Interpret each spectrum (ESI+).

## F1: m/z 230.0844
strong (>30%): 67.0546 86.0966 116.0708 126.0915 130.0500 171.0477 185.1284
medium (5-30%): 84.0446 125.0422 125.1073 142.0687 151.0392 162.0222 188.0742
Ion formula probably C10H16NO3S+. Confidence 0.80. It comes off at 1.3 min.
Annotated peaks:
67.0546 C5H7+
84.0446 C4H6NO+
86.0966 C5H12N+
116.0708 C5H10NO2+
125.0422 C7H9S+
126.0915 C7H12NO+
130.0500 C5H8NO3+
142.0687 C7H12NS+ loss of C3H4O3
151.0392 C8H7O3+ loss of C2H9NS
162.0222 C5H8NO3S+ loss of C5H8
171.0477 C8H11O2S+ loss of C2H5NO
188.0742 C8H14NO2S+ loss of C2H2O

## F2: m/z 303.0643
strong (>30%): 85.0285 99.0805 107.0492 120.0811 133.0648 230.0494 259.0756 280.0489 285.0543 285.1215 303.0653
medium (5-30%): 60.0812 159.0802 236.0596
Precursor loses H2O to 285.0543, CO2 to 259.0756. Tentative formulas, best first: C11H15N2O6S+ (score 0.61, explains 82%); C14H12ClN4O2+ (score 0.20, explains 82%). The first would be C11H14N2O6S as [M+H]+. Assuming C11H15N2O6S+: fragments: 285.0543 C11H13N2O5S+, 259.0756 C10H15N2O4S+, 236.0596 C8H14NO5S+, 230.0494 C9H12NO4S+, 159.0802 C11H11O+, 133.0648 C9H9O+, 120.0811 C8H10N+, 107.0492 C7H7O+, 99.0805 C6H11O+, 85.0285 C4H5O2+, 60.0812 C3H10N+. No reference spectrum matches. It comes off at 2.7 min.

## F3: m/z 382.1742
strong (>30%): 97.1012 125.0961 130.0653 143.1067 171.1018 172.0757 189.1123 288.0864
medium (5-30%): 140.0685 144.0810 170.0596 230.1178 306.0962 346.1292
Fragments with one fitting formula: 144.0810 C10H10N+, 130.0653 C9H8N+, 97.1012 C7H13+. Commonly read as 130.0653 (indole methylene), though other structures fit. No confident formula. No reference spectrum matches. It comes off at 2.3 min.

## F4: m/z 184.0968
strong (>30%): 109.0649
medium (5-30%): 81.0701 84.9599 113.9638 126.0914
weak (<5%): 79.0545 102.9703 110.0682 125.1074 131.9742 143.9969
Ion formula probably C9H14NO3+. Class: Carboxylic acids and derivatives. Confidence 0.72. It comes off at 2.1 min.
Annotated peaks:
81.0701 C6H9+
109.0649 C7H9O+ loss of C2H5NO2
126.0914 C7H12NO+ loss of C2H2O2
Chance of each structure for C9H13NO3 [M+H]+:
O=C(O)CNC(=O)C=C1CCCC1 (in silico) 9%
3,4,5,6-Tetrahydrohippurate, O=C(O)CNC(=O)C1=CCCCC1 6%
something else 85%

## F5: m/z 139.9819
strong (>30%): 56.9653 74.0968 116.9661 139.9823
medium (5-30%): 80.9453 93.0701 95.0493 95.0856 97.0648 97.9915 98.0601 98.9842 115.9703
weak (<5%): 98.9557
Reads as inorganic or metal-containing ion. Confidence 0.80. It comes off at 1.4 min.

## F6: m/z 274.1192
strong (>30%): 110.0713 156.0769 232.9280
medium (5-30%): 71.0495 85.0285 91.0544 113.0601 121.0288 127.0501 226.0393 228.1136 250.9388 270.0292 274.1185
Tentatively O=C(Cc1ccccc1)NC(Cc1cnc[nH]1)C(=O)O (C14H15N3O3, [M+H]+). Class: Carboxylic acids and derivatives. Confidence 0.58. It comes off at 0.7 min.
Annotated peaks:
71.0495 C4H7O+
85.0285 C4H5O2+
91.0544 C7H7+
110.0713 C5H8N3+
113.0601 C6H9O2+
121.0288 C7H5O2+
127.0501 C5H7N2O2+
156.0769 C6H10N3O2+
228.1136 C13H14N3O+ loss of CH2O2
274.1185 precursor
Chance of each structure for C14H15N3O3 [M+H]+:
O=C(Cc1ccccc1)NC(Cc1cnc[nH]1)C(=O)O 58%
something else 42%

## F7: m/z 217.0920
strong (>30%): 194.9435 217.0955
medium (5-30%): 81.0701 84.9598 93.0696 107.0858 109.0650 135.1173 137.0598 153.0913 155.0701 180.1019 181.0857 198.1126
No confident formula. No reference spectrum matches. It comes off at 1.4 min.

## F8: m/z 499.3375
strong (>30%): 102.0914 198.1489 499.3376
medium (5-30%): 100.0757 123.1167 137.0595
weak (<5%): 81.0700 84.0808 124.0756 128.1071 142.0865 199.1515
Fragments with one fitting formula: 123.1167 C9H15+. Tentative formulas, best first: C26H47N2O7+ (score 0.48, explains 94%). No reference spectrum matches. It comes off at 2.2 min.

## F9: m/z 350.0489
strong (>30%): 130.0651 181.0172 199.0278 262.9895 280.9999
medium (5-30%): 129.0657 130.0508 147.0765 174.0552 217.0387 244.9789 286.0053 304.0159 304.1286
Fragments with one fitting formula: 147.0765 C5H11N2O3+, 130.0651 C9H8N+, 130.0508 C5H8NO3+, 129.0657 C5H9N2O2+. Commonly read as 130.0651 (indole methylene), though other structures fit. No confident formula. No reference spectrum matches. It comes off at 2.0 min.

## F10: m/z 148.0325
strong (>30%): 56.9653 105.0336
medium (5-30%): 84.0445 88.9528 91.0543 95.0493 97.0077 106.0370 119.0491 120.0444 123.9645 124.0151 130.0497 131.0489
No confident formula. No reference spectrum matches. It comes off at 1.5 min.

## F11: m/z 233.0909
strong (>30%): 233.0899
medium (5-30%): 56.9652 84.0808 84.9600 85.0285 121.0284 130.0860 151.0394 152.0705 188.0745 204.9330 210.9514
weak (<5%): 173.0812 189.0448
Ion formula probably C10H14N2NaO3+. This ion alone may not settle the call. It comes off at 1.0 min.

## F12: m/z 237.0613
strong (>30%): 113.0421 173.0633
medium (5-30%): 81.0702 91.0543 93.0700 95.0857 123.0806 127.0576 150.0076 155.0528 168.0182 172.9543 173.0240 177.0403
Tentative formulas, best first: C9H17O3S2+ (score 0.64, explains 72%). The first would be C9H16O3S2 as [M+H]+. Assuming C9H17O3S2+: peaks explained: 177.0403 C7H13OS2+, 173.0633 C8H13O2S+, 155.0528 C8H11OS+, 127.0576 C7H11S+, 123.0806 C8H11O+, 113.0421 C6H9S+, 95.0857 C7H11+, 93.0700 C7H9+, 91.0543 C7H7+, 81.0702 C6H9+. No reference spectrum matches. It comes off at 1.8 min.

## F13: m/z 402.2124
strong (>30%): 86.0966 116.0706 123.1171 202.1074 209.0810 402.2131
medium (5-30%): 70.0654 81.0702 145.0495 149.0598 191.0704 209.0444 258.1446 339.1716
Ion C19H32NO8+, likely [M+H]+ of C19H31NO8; structure open. Class: Carboxylic acids and derivatives. A better scan would help confirm this. Confidence 0.90. It comes off at 1.8 min.
Annotated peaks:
70.0654 C4H8N+
81.0702 C6H9+
86.0966 C5H12N+
116.0706 C5H10NO2+
123.1171 C9H15+
145.0495 C6H9O4+
149.0598 C9H9O2+
191.0704 C11H11O3+
202.1074 C9H16NO4+
209.0444 C10H9O5+
209.0810 C11H13O4+
402.2131 precursor
Chance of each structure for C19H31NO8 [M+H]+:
CC1(C)CC(OC(=O)CCC(=O)O)CC(C)(C)N1CCOC(=O)CCC(=O)O (in silico) 18%
something else 82%

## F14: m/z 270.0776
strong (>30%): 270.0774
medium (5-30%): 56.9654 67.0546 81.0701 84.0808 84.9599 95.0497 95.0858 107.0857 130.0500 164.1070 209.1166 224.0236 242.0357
The ion is C10H17NNaO4S+. This ion alone may not settle the call. Confidence 0.90. It comes off at 1.3 min.
Annotated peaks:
67.0546 C5H7+
81.0701 C6H9+
84.0808 C5H10N+
95.0497 C6H7O+
95.0858 C7H11+
107.0857 C8H11+
130.0500 C5H8NO3+
164.1070 C10H14NO+
270.0774 precursor

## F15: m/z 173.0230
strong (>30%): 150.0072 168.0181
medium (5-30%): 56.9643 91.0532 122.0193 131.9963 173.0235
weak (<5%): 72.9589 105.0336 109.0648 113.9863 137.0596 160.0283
The ion is C10H5O3+. Possibly formed in the source. Much of the strong signal is not assigned to this ion. It comes off at 1.6 min.

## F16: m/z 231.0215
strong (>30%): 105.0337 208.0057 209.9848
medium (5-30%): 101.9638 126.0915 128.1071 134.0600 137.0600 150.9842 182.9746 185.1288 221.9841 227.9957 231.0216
No confident formula. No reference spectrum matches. It comes off at 1.5 min.

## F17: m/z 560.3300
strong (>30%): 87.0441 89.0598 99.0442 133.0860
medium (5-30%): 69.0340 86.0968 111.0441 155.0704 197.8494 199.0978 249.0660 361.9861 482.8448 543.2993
Ion C24H50NO13+, likely [M+NH4]+ of C24H46O13; structure open. A better scan would help confirm this. Confidence 0.86. It comes off at 2.3 min.
Annotated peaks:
69.0340 C4H5O+
87.0441 C4H7O2+
89.0598 C4H9O2+
99.0442 C5H7O2+
111.0441 C6H7O2+
133.0860 C6H13O3+
155.0704 C8H11O3+
199.0978 C10H15O4+
543.2993 C24H47O13+ loss of NH3

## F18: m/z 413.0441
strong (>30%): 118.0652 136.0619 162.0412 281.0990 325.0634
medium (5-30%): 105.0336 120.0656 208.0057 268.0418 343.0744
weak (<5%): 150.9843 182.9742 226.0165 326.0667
Fragments with one fitting formula: 120.0656 C4H10NO3+, 118.0652 C8H8N+. No confident formula. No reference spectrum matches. It comes off at 1.5 min.

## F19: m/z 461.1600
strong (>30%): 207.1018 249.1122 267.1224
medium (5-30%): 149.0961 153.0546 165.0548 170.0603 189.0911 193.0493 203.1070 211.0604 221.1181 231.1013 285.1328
Tentative formulas, best first: C27H25O7+ (score 0.68, explains 91%); C19H29N2O9S+ (score 0.14, explains 97%). Assuming C27H25O7+: fragments: 249.1122 C14H17O4+, 231.1013 C14H15O3+, 221.1181 C13H17O3+, 211.0604 C10H11O5+, 207.1018 C12H15O3+, 203.1070 C13H15O2+, 193.0493 C10H9O4+, 189.0911 C12H13O2+, 165.0548 C9H9O3+, 153.0546 C8H9O3+, 149.0961 C10H13O+. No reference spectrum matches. It comes off at 2.7 min.

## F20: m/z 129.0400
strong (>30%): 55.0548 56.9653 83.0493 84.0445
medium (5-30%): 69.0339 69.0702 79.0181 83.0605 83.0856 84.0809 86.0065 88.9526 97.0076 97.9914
No confident formula. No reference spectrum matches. It comes off at 0.7 min.

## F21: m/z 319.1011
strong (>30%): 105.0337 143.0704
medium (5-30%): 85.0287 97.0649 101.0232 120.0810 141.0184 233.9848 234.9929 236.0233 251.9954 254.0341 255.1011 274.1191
Fragments with one fitting formula: 101.0232 C4H5O3+, 85.0287 C4H5O2+. No confident formula. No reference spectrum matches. It comes off at 1.6 min.

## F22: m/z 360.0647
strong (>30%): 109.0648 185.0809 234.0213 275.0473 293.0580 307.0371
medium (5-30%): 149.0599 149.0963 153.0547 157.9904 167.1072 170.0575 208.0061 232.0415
Tentative formulas, best first: C16H14N3O5S+ (score 0.75, explains 94%). The first would be C16H13N3O5S as [M+H]+. Assuming C16H14N3O5S+: fragment formulas: 307.0371 C13H11N2O5S+, 293.0580 C13H13N2O4S+, 275.0473 C13H11N2O3S+, 234.0213 C11H8NO3S+, 232.0415 C12H10NO2S+, 208.0061 C9H6NO3S+, 157.9904 C5H4NO3S+, 153.0547 C8H9O3+, 149.0599 C9H9O2+, 109.0648 C7H9O+. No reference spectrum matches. It comes off at 1.7 min.

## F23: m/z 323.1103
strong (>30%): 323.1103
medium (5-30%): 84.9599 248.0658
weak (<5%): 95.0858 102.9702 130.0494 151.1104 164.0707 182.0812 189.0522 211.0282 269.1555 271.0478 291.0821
Ion formula probably C14H20NaO7+. This ion alone may not settle the call. Confidence 0.72. It comes off at 2.3 min.
Annotated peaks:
95.0858 C7H11+
151.1104 C8H16NaO+
189.0522 C9H10NaO3+
248.0658 C11H13NaO5+•
323.1103 precursor

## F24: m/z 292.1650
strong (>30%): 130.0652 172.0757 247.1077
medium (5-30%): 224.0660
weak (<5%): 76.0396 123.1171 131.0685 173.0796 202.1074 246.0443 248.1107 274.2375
Ion C15H22N3O3+, likely [M+NH4]+ of C15H18N2O3; structure open. Confidence 0.70. It comes off at 2.7 min.
Annotated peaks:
130.0652 C9H8N+
172.0757 C11H10NO+
247.1077 C13H15N2O3+ loss of C2H7N
Chance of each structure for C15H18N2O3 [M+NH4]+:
4-[3-(1H-indol-3-yl)propanoylamino]butanoic acid, O=C(O)CCCNC(=O)CCc1c[nH]c2ccccc12 (in silico) 10%
ethyl 2-[3-(1H-indol-3-yl)propanoylamino]acetate, CCOC(=O)CNC(=O)CCc1c[nH]c2ccccc12 3%
something else 87%

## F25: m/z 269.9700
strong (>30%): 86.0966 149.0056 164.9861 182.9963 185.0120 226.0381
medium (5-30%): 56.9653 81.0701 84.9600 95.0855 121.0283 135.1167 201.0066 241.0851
No confident formula. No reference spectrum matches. It comes off at 0.8 min.

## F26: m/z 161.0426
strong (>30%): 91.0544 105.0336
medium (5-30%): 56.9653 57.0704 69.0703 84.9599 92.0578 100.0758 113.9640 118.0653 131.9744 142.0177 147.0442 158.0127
No confident formula. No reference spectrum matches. It comes off at 1.7 min.

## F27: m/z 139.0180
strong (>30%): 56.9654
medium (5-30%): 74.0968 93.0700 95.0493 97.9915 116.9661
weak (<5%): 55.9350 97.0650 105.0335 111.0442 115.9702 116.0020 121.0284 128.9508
Reads as calcium adduct ion (CaC4H7N2O+). Confidence 0.55. It comes off at 1.4 min.

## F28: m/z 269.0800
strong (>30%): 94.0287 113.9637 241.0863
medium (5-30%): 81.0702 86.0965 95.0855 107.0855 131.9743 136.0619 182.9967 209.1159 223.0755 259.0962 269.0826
Precursor loses CO to 241.0863, CH2O2 to 223.0755. Fragments with one fitting formula: 107.0855 C8H11+, 95.0855 C7H11+, 86.0965 C5H12N+, 81.0702 C6H9+. Tentative formulas, best first: C8H17N2O6S+ (score 0.41, explains 73%). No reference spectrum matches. It comes off at 0.7 min.

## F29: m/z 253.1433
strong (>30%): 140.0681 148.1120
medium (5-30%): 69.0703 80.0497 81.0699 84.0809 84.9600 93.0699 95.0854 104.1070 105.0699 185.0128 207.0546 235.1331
Precursor loses H2O to 235.1331. Fragments with one fitting formula: 148.1120 C10H14N+, 105.0699 C8H9+, 104.1070 C5H14NO+, 95.0854 C7H11+, 93.0699 C7H9+, 84.0809 C5H10N+, 81.0699 C6H9+, 80.0497 C5H6N+, 69.0703 C5H9+. Commonly read as 104.1070 (choline), 84.0809 (lysine or pipecolate immonium), though other structures fit. No confident formula. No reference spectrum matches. It comes off at 0.8 min.

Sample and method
Organism or sample type: Homo sapiens
Instrument: Q Exactive
Preparation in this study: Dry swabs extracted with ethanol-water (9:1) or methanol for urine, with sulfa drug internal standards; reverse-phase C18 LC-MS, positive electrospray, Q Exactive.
Method: C18 positive ESI, Q Exactive
Clinical group: healthy
Material: urine
Extract: methanol
Dataset: Amerindians UrbanizationGradient
Tags: feces, urine, skin, urban
